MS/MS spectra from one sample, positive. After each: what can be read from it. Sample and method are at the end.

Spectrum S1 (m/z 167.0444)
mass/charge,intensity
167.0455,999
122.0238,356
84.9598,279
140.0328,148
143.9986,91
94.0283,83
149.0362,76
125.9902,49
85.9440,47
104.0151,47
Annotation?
Likely formula C7H6N2O3 ([M+H]+, ion C7H7N2O3+). RT = 1.1 min

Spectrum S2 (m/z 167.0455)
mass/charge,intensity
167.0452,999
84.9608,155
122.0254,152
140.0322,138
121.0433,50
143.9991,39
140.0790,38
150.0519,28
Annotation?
Composition C7H7N2O3+; not identified further. A better scan would help confirm this. RT = 1.1 min

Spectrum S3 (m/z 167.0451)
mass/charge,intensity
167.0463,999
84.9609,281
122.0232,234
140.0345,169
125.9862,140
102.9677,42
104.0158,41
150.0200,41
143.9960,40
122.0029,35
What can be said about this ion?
Precursor loses HCN to 140.0345, CH3NO to 122.0232. By mass alone: 140.0345 C6H6NO3+. No formula scored well. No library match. RT = 1.0 min

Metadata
Source: Homo sapiens
MS platform: maXis
Study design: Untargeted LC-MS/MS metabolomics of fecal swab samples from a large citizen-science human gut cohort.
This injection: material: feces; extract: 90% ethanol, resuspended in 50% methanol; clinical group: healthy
Data set: AmericanGut3K dataset
Tags: Fecal
Accession: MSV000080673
